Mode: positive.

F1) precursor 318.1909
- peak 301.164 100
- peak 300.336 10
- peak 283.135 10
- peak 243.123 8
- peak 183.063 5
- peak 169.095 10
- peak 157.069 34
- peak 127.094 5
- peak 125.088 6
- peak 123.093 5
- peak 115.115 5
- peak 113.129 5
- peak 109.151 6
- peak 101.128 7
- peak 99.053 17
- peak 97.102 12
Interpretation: Tentative composition C15H28NO6+. This scan alone may not settle the call. Estimated probability 0.74. It comes off at 3.6 min.
Peak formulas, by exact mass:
  301.164 C15H25O6+ (NH3 lost)
  243.123 C12H19O5+ (C3H9NO lost)

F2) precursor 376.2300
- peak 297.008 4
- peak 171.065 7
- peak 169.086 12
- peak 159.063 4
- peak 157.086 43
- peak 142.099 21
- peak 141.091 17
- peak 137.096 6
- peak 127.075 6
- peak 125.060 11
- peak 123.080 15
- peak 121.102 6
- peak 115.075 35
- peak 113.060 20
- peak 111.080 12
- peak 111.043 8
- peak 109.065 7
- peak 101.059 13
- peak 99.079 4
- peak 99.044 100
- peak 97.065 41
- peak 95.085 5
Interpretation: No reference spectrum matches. Formula candidates: C16H35NNaO7+, score 0.84. The first would be C16H35NO7 as [M+Na]+. Assuming C16H35NNaO7+: fragment formulas: 171.065 C8H11O4+, 169.086 C9H13O3+, 159.063 C5H12NaO4+, 157.086 C8H13O3+, 141.091 C8H13O2+, 137.096 C9H13O+, 127.075 C7H11O2+, 125.060 C7H9O2+, 123.080 C8H11O+, 121.102 C9H13+, 115.075 C6H11O2+, 113.060 C6H9O2+, 111.080 C7H11O+, 111.043 C6H7O2+, 109.065 C7H9O+, 101.059 C5H9O2+, 99.044 C5H7O2+, 97.065 C6H9O+, 95.085 C7H11+. It comes off at 3.4 min.

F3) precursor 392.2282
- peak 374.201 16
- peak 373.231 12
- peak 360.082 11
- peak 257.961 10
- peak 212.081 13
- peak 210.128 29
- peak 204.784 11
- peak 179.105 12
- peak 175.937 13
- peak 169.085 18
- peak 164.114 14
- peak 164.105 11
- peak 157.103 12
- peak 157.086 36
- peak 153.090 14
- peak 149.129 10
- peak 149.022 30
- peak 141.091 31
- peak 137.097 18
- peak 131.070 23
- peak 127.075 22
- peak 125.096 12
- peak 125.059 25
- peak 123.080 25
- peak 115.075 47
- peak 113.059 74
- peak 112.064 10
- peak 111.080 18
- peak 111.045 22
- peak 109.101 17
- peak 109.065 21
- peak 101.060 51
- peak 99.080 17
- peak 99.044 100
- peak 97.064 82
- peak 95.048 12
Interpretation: Tentative composition C18H34NO8+. Estimated probability 0.64. It comes off at 3.5 min.
Peak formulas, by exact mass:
  210.128 C15H16N+
  157.086 C8H13O3+
  149.022 C8H5O3+
  141.091 C8H13O2+
  137.097 C9H13O+
  131.070 C6H11O3+
  127.075 C7H11O2+
  125.096 C8H13O+
  125.059 C7H9O2+
  123.080 C8H11O+
  115.075 C6H11O2+
  113.059 C6H9O2+
  111.080 C7H11O+
  111.045 C6H7O2+
  109.101 C8H13+
  109.065 C7H9O+
  101.060 C5H9O2+
  99.080 C6H11O+
  99.044 C5H7O2+
  97.064 C6H9O+
  95.048 C6H7O+

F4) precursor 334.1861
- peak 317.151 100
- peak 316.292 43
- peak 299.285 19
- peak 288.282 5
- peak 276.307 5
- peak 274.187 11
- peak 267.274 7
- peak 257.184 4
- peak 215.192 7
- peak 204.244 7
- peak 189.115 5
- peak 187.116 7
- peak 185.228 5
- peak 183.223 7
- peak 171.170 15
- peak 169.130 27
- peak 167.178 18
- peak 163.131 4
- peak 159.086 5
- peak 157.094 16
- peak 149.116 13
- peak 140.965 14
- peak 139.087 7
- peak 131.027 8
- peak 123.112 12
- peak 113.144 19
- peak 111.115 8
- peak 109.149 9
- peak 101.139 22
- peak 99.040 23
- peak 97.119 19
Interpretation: Composition C15H28NO7+; not identified further. This scan alone may not settle the call. Much of the strong signal is not assigned to this ion. It comes off at 3.7 min.

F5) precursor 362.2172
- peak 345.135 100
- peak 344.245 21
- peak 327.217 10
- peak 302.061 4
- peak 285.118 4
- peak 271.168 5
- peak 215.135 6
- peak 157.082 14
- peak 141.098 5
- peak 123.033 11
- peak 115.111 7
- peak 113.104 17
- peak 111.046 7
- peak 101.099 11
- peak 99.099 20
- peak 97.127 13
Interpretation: Composition C17H32NO7+; not identified further. This scan alone may not settle the call. Much of the strong signal is not assigned to this ion. It comes off at 3.6 min.

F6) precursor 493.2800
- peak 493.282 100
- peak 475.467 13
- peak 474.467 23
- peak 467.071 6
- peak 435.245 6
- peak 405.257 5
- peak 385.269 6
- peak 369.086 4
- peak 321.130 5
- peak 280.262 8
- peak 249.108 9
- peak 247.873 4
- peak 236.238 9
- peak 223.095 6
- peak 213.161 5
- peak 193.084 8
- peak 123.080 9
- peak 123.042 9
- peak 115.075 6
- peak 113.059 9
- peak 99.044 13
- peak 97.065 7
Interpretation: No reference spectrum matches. Formula: undetermined. Low-mass fragments fit 115.075 C6H11O2+, 99.044 C5H7O2+, 97.065 C6H9O+. It comes off at 3.6 min.

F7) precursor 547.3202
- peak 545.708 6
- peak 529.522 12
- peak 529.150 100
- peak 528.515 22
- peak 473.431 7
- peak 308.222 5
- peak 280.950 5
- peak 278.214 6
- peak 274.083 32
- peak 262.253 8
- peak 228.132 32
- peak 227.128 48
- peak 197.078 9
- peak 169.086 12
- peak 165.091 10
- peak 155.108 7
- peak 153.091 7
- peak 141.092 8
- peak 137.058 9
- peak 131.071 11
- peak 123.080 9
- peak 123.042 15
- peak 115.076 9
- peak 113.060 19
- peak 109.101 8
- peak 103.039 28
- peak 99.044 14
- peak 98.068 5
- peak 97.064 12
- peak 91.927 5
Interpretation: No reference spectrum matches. Formula: undetermined. Low-mass fragments fit 169.086 C9H13O3+, 165.091 C10H13O2+, 115.076 C6H11O2+, 113.060 C6H9O2+, 109.101 C8H13+, 103.039 C4H7O3+. It comes off at 3.4 min.

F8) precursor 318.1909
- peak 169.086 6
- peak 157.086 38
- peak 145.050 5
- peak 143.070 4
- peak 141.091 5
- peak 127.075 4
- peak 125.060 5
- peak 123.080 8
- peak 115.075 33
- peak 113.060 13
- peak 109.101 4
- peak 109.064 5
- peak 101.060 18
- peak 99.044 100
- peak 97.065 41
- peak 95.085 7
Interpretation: C15H28NO6+; most likely C15H24O6 as [M+NH4]+. No structure assigned. Estimated probability 0.88. It comes off at 3.6 min.
Candidates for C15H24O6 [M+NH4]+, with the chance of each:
  0.11 CC=COC1C(C2COC(C)(C)O2)OC2OC(C)(C)OC21
  0.89 not listed
Peak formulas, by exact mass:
  169.086 C9H13O3+
  157.086 C8H13O3+
  145.050 C6H9O4+
  143.070 C7H11O3+
  141.091 C8H13O2+
  127.075 C7H11O2+
  125.060 C7H9O2+
  123.080 C8H11O+
  115.075 C6H11O2+
  113.060 C6H9O2+
  109.101 C8H13+
  109.064 C7H9O+
  101.060 C5H9O2+
  99.044 C5H7O2+
  97.065 C6H9O+
  95.085 C7H11+

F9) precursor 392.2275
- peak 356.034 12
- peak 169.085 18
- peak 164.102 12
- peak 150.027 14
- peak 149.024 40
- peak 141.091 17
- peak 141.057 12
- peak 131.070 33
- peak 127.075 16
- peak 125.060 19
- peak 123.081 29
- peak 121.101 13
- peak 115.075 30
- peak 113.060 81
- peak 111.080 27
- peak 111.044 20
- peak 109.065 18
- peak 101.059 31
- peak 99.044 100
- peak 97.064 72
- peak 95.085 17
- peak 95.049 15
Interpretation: Tentative composition C18H34NO8+. This spectrum alone may not be enough to confirm it. Estimated probability 0.56. It comes off at 3.3 min.
Peak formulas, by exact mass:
  149.024 C8H5O3+
  141.091 C8H13O2+
  131.070 C6H11O3+
  127.075 C7H11O2+
  125.060 C7H9O2+
  123.081 C8H11O+
  121.101 C9H13+
  115.075 C6H11O2+
  113.060 C6H9O2+
  111.080 C7H11O+
  111.044 C6H7O2+
  109.065 C7H9O+
  101.059 C5H9O2+
  99.044 C5H7O2+
  97.064 C6H9O+
  95.085 C7H11+
  95.049 C6H7O+

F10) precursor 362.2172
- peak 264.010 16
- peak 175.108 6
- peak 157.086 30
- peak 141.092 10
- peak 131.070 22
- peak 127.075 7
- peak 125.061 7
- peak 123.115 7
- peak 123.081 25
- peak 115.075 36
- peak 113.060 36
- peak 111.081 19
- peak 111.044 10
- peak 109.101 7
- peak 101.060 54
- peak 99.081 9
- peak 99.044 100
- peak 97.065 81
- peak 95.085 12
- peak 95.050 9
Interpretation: C17H32NO7+; most likely C17H28O7 as [M+NH4]+. No structure assigned. Estimated probability 0.79. It comes off at 3.4 min.
Peak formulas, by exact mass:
  157.086 C8H13O3+
  131.070 C6H11O3+
  127.075 C7H11O2+
  125.061 C7H9O2+
  123.081 C8H11O+
  115.075 C6H11O2+
  113.060 C6H9O2+
  111.081 C7H11O+
  111.044 C6H7O2+
  109.101 C8H13+
  101.060 C5H9O2+
  99.081 C6H11O+
  99.044 C5H7O2+
  97.065 C6H9O+
  95.085 C7H11+
  95.050 C6H7O+

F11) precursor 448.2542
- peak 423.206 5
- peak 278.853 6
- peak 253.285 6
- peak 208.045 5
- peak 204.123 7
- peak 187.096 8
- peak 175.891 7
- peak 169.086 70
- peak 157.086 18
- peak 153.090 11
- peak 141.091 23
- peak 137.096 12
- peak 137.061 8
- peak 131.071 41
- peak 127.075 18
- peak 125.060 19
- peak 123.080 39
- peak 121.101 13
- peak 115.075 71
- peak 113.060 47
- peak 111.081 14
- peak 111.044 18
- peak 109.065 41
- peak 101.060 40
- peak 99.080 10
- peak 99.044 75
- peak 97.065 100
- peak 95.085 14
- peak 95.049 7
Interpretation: Tentative composition C21H38NO9+. Estimated probability 0.59. It comes off at 3.4 min.
Peak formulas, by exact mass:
  208.045 C6H10NO7+
  204.123 C9H18NO4+
  187.096 C9H15O4+
  169.086 C9H13O3+
  157.086 C8H13O3+
  153.090 C9H13O2+
  141.091 C8H13O2+
  137.096 C9H13O+
  131.071 C6H11O3+
  127.075 C7H11O2+
  125.060 C7H9O2+
  123.080 C8H11O+
  121.101 C9H13+
  115.075 C6H11O2+
  113.060 C6H9O2+
  111.081 C7H11O+
  111.044 C6H7O2+
  109.065 C7H9O+
  101.060 C5H9O2+
  99.080 C6H11O+
  99.044 C5H7O2+
  97.065 C6H9O+
  95.085 C7H11+
  95.049 C6H7O+

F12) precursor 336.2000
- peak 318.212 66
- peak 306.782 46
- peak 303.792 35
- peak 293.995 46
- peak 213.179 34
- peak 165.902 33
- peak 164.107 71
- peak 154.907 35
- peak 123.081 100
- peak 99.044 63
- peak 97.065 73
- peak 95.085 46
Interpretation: Tentative composition C15H30NO7+. This scan alone may not settle the call. Estimated probability 0.65. It comes off at 3.6 min.
Peak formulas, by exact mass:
  164.107 C10H14NO+
  123.081 C8H11O+
  99.044 C5H7O2+
  97.065 C6H9O+
  95.085 C7H11+

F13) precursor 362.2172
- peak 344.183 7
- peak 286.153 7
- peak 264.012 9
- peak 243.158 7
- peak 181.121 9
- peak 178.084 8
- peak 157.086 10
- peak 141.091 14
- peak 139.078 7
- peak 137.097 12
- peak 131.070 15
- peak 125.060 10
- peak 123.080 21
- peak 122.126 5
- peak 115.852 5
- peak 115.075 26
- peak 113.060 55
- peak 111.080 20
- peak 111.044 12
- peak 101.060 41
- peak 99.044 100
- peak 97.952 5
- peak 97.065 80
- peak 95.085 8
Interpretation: C17H32NO7+; most likely C17H28O7 as [M+NH4]+. No structure assigned. Estimated probability 0.78. It comes off at 3.6 min.
Peak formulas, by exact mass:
  157.086 C8H13O3+
  141.091 C8H13O2+
  137.097 C9H13O+
  131.070 C6H11O3+
  125.060 C7H9O2+
  123.080 C8H11O+
  115.075 C6H11O2+
  113.060 C6H9O2+
  111.080 C7H11O+
  111.044 C6H7O2+
  101.060 C5H9O2+
  99.044 C5H7O2+
  97.065 C6H9O+
  95.085 C7H11+

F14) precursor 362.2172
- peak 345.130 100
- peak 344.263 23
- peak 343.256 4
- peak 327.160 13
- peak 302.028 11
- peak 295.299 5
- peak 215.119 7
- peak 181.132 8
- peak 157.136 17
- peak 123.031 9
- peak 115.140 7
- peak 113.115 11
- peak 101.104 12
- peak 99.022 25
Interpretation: Composition C17H32NO7+; not identified further. This scan alone may not settle the call. Much of the strong signal is not assigned to this ion. It comes off at 3.4 min.

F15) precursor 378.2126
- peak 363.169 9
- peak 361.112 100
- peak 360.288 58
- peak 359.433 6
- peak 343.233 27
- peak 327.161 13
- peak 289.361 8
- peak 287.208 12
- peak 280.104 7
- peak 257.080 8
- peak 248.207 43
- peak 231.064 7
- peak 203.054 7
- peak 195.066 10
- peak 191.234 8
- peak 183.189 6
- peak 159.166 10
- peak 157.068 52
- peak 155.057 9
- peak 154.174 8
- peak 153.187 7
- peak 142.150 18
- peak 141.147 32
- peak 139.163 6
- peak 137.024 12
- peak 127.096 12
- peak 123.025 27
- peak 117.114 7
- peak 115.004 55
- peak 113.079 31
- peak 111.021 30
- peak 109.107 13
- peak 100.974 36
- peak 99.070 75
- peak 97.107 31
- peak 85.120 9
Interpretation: Tentative composition C17H32NO8+. This scan alone may not settle the call. Much of the strong signal is not assigned to this ion. It comes off at 3.5 min.

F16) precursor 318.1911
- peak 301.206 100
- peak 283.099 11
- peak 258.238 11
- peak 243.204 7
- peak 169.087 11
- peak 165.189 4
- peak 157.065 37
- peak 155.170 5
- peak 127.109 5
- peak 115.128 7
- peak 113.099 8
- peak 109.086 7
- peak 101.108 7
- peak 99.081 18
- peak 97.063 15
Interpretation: Composition C15H28NO6+; not identified further. This scan alone may not settle the call. Much of the strong signal is not assigned to this ion. It comes off at 3.4 min.

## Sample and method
Organism or sample type: Homo sapiens
MS platform: LTQ Velos ETD
Method: LC-MS/MS lipidomics, positive mode
Material: blood plasma
Study: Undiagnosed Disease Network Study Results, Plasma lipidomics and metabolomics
